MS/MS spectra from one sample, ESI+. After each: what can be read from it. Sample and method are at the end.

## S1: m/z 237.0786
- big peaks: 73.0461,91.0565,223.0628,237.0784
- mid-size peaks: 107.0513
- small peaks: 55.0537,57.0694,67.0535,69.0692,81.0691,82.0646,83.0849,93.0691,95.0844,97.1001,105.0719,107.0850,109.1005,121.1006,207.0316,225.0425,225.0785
Reads as siloxane background ion. (p = 0.95). Observed at 15.3 min.

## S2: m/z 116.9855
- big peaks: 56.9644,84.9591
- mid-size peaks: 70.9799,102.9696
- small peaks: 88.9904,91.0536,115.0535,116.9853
Reads as inorganic or metal-containing ion. (p = 0.80). Observed at 15.2 min.

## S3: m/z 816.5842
- big peaks: 86.0960 [C5H12N+],146.9812 [C2H5NaO4P+],184.0727,236.2365 [C16H30N+],264.2676 [C18H34N+]
- mid-size peaks: 55.0541 [C4H7+],57.0697 [C4H9+],69.0696 [C5H9+],71.0853 [C5H11+],83.0852 [C6H11+],97.1007 [C7H13+],224.2365 [C15H30N+],633.5174,757.5085 [C43H75NaO7P+ loss of C3H9N]
- small peaks: 71.0727,81.0695 [C6H9+],85.1008 [C6H13+],111.1164 [C8H15+],254.2471,282.2786,492.4743 [C32H62NO2+],611.5352 [C41H71O3+]
Probably PC O-38:5, C46H84NO7P, as [M+Na]+. Another ion of the same compound would help confirm this. (p = 0.83). Observed at 15.3 min.

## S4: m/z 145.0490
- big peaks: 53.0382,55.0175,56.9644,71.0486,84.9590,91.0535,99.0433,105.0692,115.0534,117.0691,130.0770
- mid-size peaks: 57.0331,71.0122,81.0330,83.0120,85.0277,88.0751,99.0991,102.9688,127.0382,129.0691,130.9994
Ion formula C6H9O4+; adduct and structure open. Much of the strong signal is not assigned to this ion. Observed at 15.3 min.

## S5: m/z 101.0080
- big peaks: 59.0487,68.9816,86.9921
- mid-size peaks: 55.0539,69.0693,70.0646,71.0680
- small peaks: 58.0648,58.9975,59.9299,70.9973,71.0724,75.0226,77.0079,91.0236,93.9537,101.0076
Reads as magnesium adduct ion (MgC2H5O3+). (p = 0.97). Observed at 15.4 min.

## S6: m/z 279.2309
- big peaks: 67.0537 [C5H7+],81.0693 [C6H9+],95.0849 [C7H11+],149.0224
- mid-size peaks: 55.0540 [C4H7+],57.0695 [C4H9+],69.0694 [C5H9+],71.0851 [C5H11+],93.0692 [C7H9+],107.0854 [C8H11+],109.1004 [C8H13+],121.1004 [C9H13+],135.1158 [C10H15+],219.0560,279.2319 [C18H31O2+ precursor]
- small peaks: 79.0537 [C6H7+],83.0849 [C6H11+],84.9592,98.9746,123.1164 [C9H15+],133.1003 [C10H13+],158.9949
Ion formula C18H31O2+; adduct and structure open. (p = 1.00). Observed at 15.3 min.

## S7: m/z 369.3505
- big peaks: 81.0695 [C6H9+],95.0851 [C7H11+],109.1007 [C8H13+],135.1163 [C10H15+],147.1162 [C11H15+],161.1318 [C12H17+],190.9525,204.9682,341.1292,369.3498 [C27H45+ precursor]
- mid-size peaks: 56.9646,57.0697 [C4H9+],69.0696 [C5H9+],83.0851 [C6H11+],107.0850 [C8H11+],121.1006 [C9H13+],133.1006 [C10H13+],149.1318 [C11H17+],172.9422,175.1475 [C13H19+],218.9839,355.1446
Ion formula C27H45+; adduct and structure open. (p = 0.93). Observed at 15.3 min.

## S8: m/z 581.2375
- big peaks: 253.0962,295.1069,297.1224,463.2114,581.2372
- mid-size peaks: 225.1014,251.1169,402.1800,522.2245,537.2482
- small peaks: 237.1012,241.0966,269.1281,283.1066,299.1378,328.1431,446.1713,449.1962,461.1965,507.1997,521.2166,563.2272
C33H33N4O6+; most likely C33H32N4O6 as [M+H]+. No structure assigned. Observed at 15.4 min.

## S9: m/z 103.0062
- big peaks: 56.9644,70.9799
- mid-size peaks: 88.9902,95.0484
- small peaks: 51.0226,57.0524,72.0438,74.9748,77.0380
Reads as calcium adduct ion (CaC2H7O2+). (p = 0.65). Observed at 15.3 min.

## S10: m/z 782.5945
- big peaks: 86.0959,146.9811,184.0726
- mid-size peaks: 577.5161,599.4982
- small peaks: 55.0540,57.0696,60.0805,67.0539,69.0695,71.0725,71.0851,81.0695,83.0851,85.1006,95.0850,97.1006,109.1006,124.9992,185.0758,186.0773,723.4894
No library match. No confident formula. Low-mass fragments fit 95.0850 C7H11+, 86.0959 C5H12N+, 83.0851 C6H11+, 81.0695 C6H9+, 71.0851 C5H11+, 69.0695 C5H9+, 57.0696 C4H9+. Observed at 15.3 min.

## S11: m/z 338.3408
- big peaks: 55.0539 [C4H7+],56.9644,57.0694 [C4H9+],69.0693 [C5H9+],71.0850 [C5H11+],81.0692 [C6H9+],83.0848 [C6H11+],95.0848 [C7H11+],97.1005 [C7H13+],154.9314,172.9419,190.9523,338.3406 [C22H44NO+ precursor]
- mid-size peaks: 67.0537 [C5H7+],100.0749 [C5H10NO+],109.1003 [C8H13+],111.1160 [C8H15+],114.0904 [C6H12NO+],121.1003 [C9H13+],123.1159 [C9H15+],135.1160 [C10H15+],136.9208
Ion formula C22H44NO+; adduct and structure open. (p = 1.00). Observed at 15.3 min.

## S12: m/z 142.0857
- big peaks: 84.0802 [C5H10N+ loss of C2H2O2],114.0906 [C6H12NO+ loss of CO],142.0856 [C7H12NO2+ precursor]
- mid-size peaks: 55.0539 [C4H7+ loss of C3H5NO2],56.0491 [C3H6N+ loss of C4H6O2],70.0646 [C4H8N+ loss of C3H4O2],96.0801 [C6H10N+ loss of CH2O2],115.0535
- small peaks: 58.0648,67.0539 [C5H7+ loss of C2H5NO2],68.0489 [C4H6N+ loss of C3H6O2],69.0331,69.0695,71.0487 [C4H7O+ loss of C3H5NO],82.0645 [C5H8N+ loss of C2H4O2],86.0595 [C4H8NO+ loss of C3H4O],96.0438 [C5H6NO+ loss of C2H6O],97.0881,100.0749,113.0181,116.0569,130.9810
C7H12NO2+; most likely C7H11NO2 as [M+H]+. No structure assigned. (p = 0.86). Observed at 15.4 min.
Possible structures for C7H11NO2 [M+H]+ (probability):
- 3,5,6,7,8,8a-hexahydro-[1,3]oxazolo[3,4-a]pyridin-1-one, O=C1OCN2CCCCC12 (19%)
- 4-prop-2-enylmorpholin-3-one, C=CCN1CCOCC1=O (12%)
- 6,7,8,8a-tetrahydro-1H-pyrrolo[2,1-c][1,4]oxazin-4-one, O=C1COCC2CCCN12 (9%)
- something else (60%)

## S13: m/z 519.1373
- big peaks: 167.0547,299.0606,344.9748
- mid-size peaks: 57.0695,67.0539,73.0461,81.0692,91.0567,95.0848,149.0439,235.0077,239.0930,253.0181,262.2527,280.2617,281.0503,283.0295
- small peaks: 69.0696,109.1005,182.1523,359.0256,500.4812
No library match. No confident formula. Low-mass fragments fit 109.1005 C8H13+, 95.0848 C7H11+, 81.0692 C6H9+, 69.0696 C5H9+, 67.0539 C5H7+, 57.0695 C4H9+. Observed at 15.3 min.

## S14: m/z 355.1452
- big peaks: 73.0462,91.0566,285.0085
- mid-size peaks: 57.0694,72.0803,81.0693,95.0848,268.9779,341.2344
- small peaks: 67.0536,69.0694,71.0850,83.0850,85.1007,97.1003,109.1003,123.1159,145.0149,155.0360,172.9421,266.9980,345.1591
Reads as siloxane background ion. (p = 0.95). Observed at 15.3 min.

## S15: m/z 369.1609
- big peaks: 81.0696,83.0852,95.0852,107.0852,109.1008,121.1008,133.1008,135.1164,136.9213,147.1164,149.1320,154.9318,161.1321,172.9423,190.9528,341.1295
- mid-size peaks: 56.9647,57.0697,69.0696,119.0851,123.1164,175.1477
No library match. No confident formula. Losses from the precursor: C2H4 to 341.1295. Low-mass fragments fit 135.1164 C10H15+, 133.1008 C10H13+, 123.1164 C9H15+, 121.1008 C9H13+, 119.0851 C9H11+, 109.1008 C8H13+, 107.0852 C8H11+, 95.0852 C7H11+, 83.0852 C6H11+, 81.0696 C6H9+, 69.0696 C5H9+, 57.0697 C4H9+. Observed at 15.4 min.

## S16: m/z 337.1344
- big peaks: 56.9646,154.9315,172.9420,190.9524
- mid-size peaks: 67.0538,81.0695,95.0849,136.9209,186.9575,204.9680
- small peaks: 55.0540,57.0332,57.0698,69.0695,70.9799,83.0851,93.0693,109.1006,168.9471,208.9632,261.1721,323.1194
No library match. No confident formula. Low-mass fragments fit 109.1006 C8H13+, 95.0849 C7H11+, 81.0695 C6H9+, 69.0695 C5H9+, 67.0538 C5H7+, 55.0540 C4H7+. Observed at 15.3 min.

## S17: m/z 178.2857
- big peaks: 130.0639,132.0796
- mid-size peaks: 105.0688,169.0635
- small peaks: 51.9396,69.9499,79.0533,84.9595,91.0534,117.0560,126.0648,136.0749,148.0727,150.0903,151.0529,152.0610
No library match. No confident formula. Observed at 15.4 min.

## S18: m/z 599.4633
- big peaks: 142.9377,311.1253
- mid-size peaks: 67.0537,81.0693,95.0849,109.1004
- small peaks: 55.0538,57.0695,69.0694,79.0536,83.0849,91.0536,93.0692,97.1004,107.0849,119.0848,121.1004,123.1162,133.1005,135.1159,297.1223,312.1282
Ion formula probably C36H64NaO5+. This scan alone may not settle the call. Observed at 15.3 min.

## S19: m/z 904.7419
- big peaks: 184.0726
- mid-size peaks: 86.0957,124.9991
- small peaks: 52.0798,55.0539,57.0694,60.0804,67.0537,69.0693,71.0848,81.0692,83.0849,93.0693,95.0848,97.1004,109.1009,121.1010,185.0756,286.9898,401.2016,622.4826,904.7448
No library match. No confident formula. Low-mass fragments fit 95.0848 C7H11+, 86.0957 C5H12N+, 83.0849 C6H11+, 81.0692 C6H9+, 69.0693 C5H9+, 67.0537 C5H7+. Observed at 15.3 min.

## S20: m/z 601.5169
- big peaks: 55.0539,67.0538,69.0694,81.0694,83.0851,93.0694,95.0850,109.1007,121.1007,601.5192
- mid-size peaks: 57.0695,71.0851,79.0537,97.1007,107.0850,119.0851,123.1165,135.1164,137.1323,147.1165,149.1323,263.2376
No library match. Formula candidates: C39H69O4+ (score 0.89, explains 83%). The first would be C39H68O4 as [M+H]+. Under C39H69O4+: fragments: 149.1323 C11H17+, 147.1165 C11H15+, 137.1323 C10H17+, 135.1164 C10H15+, 123.1165 C9H15+, 121.1007 C9H13+, 119.0851 C9H11+, 109.1007 C8H13+, 107.0850 C8H11+, 97.1007 C7H13+, 95.0850 C7H11+, 93.0694 C7H9+, 83.0851 C6H11+, 81.0694 C6H9+, 79.0537 C6H7+, 71.0851 C5H11+, 69.0694 C5H9+, 67.0538 C5H7+, 57.0695 C4H9+, 55.0539 C4H7+. Observed at 15.4 min.

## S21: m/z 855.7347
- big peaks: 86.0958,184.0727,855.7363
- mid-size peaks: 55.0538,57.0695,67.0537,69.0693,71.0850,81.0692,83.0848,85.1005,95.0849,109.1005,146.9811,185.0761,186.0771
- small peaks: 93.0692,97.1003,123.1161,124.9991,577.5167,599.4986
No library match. No confident formula. Low-mass fragments fit 123.1161 C9H15+, 109.1005 C8H13+, 97.1003 C7H13+, 95.0849 C7H11+, 93.0692 C7H9+, 86.0958 C5H12N+, 85.1005 C6H13+, 83.0848 C6H11+, 81.0692 C6H9+, 71.0850 C5H11+, 69.0693 C5H9+, 67.0537 C5H7+, 57.0695 C4H9+, 55.0538 C4H7+. Observed at 15.3 min.

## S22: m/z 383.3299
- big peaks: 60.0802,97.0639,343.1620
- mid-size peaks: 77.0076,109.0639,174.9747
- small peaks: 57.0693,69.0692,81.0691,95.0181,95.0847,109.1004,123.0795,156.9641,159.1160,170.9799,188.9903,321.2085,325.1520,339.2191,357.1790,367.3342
Ion formula C27H43O+; adduct and structure open. This scan alone may not settle the call. Much of the strong signal is not assigned to this ion. Observed at 15.2 min.

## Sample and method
Species: Homo sapiens
Mass spectrometer: Orbitrap Fusion Lumos
Material: plasma (NIST SRM 1950)
Method: C18 HSS T3, positive mode
Extract: cold ethanol protein precipitation
Data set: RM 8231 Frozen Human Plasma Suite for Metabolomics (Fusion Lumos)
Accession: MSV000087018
